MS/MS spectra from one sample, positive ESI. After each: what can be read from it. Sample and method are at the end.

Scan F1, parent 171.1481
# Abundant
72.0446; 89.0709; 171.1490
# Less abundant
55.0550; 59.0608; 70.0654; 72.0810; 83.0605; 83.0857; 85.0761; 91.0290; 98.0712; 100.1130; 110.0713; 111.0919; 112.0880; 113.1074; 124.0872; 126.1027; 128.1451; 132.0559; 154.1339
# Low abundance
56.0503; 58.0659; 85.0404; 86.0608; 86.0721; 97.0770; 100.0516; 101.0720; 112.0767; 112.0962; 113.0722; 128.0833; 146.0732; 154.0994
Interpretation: C9H19N2O+; most likely C9H18N2O as [M+H]+. No structure assigned. (p = 0.88). RT 5.8 min.
Peak formulas, by exact mass: m/z 55.0550 C4H7+ loss of C5H12N2O; m/z 56.0503 C3H6N+ loss of C6H13NO; m/z 58.0659 C3H8N+ loss of C6H11NO; m/z 59.0608 C2H7N2+ loss of C7H12O; m/z 70.0654 C4H8N+ loss of C5H11NO; m/z 72.0446 C3H6NO+ loss of C6H13N; m/z 72.0810 C4H10N+ loss of C5H9NO; m/z 83.0605 C4H7N2+ loss of C5H12O; m/z 83.0857 C6H11+ loss of C3H8N2O; m/z 85.0404 C3H5N2O+ loss of C6H14; m/z 85.0761 C4H9N2+ loss of C5H10O; m/z 86.0608 C4H8NO+ loss of C5H11N; m/z 89.0709 C3H9N2O+ loss of C6H10; m/z 97.0770 C5H9N2+ loss of C4H10O; m/z 100.1130 C6H14N+ loss of C3H5NO; m/z 101.0720 C4H9N2O+ loss of C5H10; m/z 111.0919 C6H11N2+ loss of C3H8O; m/z 112.0767 C6H10NO+ loss of C3H9N; m/z 113.1074 C6H13N2+ loss of C3H6O; m/z 171.1490 precursor

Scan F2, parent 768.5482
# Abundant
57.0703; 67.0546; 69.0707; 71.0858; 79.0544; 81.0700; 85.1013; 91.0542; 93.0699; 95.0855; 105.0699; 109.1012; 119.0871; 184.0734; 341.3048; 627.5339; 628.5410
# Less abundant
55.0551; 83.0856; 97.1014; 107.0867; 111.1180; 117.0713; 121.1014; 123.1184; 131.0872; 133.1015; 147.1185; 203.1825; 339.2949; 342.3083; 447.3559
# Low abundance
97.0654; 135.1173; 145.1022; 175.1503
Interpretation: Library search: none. Formula: undetermined. By mass alone: 145.1022 C11H13+, 135.1173 C10H15+, 133.1015 C10H13+, 121.1014 C9H13+, 111.1180 C8H15+, 109.1012 C8H13+, 107.0867 C8H11+, 105.0699 C8H9+, 97.1014 C7H13+, 97.0654 C6H9O+, 95.0855 C7H11+, 93.0699 C7H9+, 91.0542 C7H7+, 85.1013 C6H13+, 83.0856 C6H11+, 81.0700 C6H9+, 79.0544 C6H7+, 71.0858 C5H11+, 69.0707 C5H9+, 67.0546 C5H7+, 57.0703 C4H9+, 55.0551 C4H7+. RT 6.3 min.

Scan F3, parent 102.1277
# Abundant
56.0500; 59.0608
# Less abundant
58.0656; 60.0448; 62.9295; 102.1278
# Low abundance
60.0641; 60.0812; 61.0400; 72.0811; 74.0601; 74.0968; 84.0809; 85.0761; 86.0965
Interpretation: C6H16N+; most likely C6H15N as [M+H]+. No structure assigned. Much of the strong signal is not assigned to this ion. RT 6.6 min.

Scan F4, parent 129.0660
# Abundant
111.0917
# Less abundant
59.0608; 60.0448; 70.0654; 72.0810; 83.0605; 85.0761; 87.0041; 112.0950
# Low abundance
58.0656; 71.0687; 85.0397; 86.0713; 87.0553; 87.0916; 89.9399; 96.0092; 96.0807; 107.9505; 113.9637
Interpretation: C5H9N2O2+; most likely C5H8N2O2 as [M+H]+. No structure assigned. Much of the strong signal is not assigned to this ion. RT 6.7 min.

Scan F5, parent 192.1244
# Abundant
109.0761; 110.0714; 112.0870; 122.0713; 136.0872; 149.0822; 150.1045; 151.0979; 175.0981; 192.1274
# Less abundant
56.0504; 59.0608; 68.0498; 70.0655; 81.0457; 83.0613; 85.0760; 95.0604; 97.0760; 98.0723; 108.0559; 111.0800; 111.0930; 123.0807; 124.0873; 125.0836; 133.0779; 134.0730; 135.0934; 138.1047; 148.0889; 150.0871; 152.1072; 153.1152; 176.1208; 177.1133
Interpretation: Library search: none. Tentative formulas, best first: C9H14N5+ 0.88. If C9H14N5+: fragment formulas: 175.0981 C9H11N4+, 151.0979 C7H11N4+, 149.0822 C7H9N4+, 136.0872 C7H10N3+, 124.0873 C6H10N3+, 122.0713 C6H8N3+, 112.0870 C5H10N3+, 110.0714 C5H8N3+, 109.0761 C6H9N2+, 108.0559 C5H6N3+, 98.0723 C4H8N3+, 97.0760 C5H9N2+, 95.0604 C5H7N2+, 85.0760 C4H9N2+, 83.0613 C4H7N2+, 81.0457 C4H5N2+, 70.0655 C4H8N+, 68.0498 C4H6N+, 59.0608 C2H7N2+, 56.0504 C3H6N+. Mass differences fit NH3 to 175.0981. RT 6.8 min.

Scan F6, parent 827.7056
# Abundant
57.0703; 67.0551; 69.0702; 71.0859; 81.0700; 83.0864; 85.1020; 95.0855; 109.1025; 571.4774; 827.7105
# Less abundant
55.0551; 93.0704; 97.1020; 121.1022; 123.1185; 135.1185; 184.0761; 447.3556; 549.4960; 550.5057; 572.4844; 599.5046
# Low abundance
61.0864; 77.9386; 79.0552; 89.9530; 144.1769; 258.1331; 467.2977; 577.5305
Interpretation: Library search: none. Formula: undetermined. By mass alone: 121.1022 C9H13+, 97.1020 C7H13+, 95.0855 C7H11+, 93.0704 C7H9+, 85.1020 C6H13+, 83.0864 C6H11+, 81.0700 C6H9+, 79.0552 C6H7+, 71.0859 C5H11+, 69.0702 C5H9+, 67.0551 C5H7+, 57.0703 C4H9+, 55.0551 C4H7+. RT 7.4 min.

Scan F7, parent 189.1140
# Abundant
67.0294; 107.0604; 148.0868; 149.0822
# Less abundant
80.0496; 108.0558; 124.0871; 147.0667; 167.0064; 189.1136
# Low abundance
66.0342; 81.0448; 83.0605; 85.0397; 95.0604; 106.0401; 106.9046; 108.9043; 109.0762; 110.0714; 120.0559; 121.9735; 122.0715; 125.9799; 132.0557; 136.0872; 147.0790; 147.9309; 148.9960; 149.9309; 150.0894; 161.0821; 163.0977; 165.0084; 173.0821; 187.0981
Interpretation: Ion formula probably C10H13N4+. (p = 0.69). RT 7.5 min.
Peak formulas, by exact mass: m/z 66.0342 C4H4N+ loss of C6H9N3; m/z 67.0294 C3H3N2+ loss of C7H10N2; m/z 80.0496 C5H6N+ loss of C5H7N3; m/z 81.0448 C4H5N2+ loss of C6H8N2; m/z 107.0604 C6H7N2+ loss of C4H6N2; m/z 108.0558 C5H6N3+ loss of C5H7N; m/z 122.0715 C6H8N3+ loss of C4H5N; m/z 124.0871 C6H10N3+ loss of C4H3N; m/z 147.0667 C7H7N4+ loss of C3H6; m/z 148.0868 C8H10N3+ loss of C2H3N; m/z 149.0822 C7H9N4+ loss of C3H4; m/z 163.0977 C8H11N4+ loss of C2H2; m/z 173.0821 C9H9N4+ loss of CH4; m/z 189.1136 precursor

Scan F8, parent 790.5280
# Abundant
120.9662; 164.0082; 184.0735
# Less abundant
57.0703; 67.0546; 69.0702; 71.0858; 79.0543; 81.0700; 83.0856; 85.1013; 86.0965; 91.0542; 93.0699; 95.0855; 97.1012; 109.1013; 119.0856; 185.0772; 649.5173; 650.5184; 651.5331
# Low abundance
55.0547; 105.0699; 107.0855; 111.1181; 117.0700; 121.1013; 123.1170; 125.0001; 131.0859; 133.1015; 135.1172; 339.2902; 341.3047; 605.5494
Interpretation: Ion formula probably C43H78NNaO8P+. Class: Glycerophospholipids. (p = 0.58). RT 7.8 min.
Peak formulas, by exact mass: m/z 55.0547 C4H7+; m/z 57.0703 C4H9+; m/z 67.0546 C5H7+; m/z 69.0702 C5H9+; m/z 71.0858 C5H11+; m/z 79.0543 C6H7+; m/z 81.0700 C6H9+; m/z 83.0856 C6H11+; m/z 85.1013 C6H13+; m/z 86.0965 C5H12N+; m/z 91.0542 C7H7+; m/z 93.0699 C7H9+; m/z 95.0855 C7H11+; m/z 97.1012 C7H13+; m/z 105.0699 C8H9+; m/z 107.0855 C8H11+; m/z 109.1013 C8H13+; m/z 117.0700 C9H9+; m/z 119.0856 C9H11+; m/z 121.1013 C9H13+; m/z 123.1170 C9H15+; m/z 131.0859 C10H11+; m/z 133.1015 C10H13+; m/z 135.1172 C10H15+; m/z 164.0082 C2H8NNaO4P+; m/z 339.2902 C21H39O3+; m/z 341.3047 C21H41O3+; m/z 650.5184 C42H68NO4+ loss of CH10NaO4P

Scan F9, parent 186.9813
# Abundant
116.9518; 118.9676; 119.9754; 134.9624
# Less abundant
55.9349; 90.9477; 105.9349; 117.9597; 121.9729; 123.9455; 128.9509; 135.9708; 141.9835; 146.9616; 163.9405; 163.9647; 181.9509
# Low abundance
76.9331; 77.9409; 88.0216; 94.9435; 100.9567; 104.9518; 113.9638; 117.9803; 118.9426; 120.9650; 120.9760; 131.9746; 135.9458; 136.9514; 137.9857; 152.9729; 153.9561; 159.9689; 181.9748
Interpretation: Likely inorganic or metal-containing ion. (p = 0.80). RT 7.8 min.

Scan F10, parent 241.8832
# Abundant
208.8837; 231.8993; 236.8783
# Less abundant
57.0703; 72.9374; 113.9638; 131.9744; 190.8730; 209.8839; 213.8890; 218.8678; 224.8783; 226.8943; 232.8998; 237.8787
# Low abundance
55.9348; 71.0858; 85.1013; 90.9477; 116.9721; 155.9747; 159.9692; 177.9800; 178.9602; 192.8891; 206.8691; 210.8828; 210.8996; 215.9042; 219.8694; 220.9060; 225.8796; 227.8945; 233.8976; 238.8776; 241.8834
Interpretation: Likely inorganic or metal-containing ion. (p = 0.80). RT 7.8 min.

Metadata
Sample origin: Mus musculus
Acquired on: Q-Exactive
Preparation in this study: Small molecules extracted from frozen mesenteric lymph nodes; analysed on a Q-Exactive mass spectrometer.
This injection: treatment: IHH exposure in chamber; material: mesenteric lymph node; medium: high-fat diet; genotype: LDLR knockout; time: 4 weeks; latitude and longitude as deposited: 32.84 N, 117.26 W
Study: Mouse Mesenteric Lymph Node Metabolites
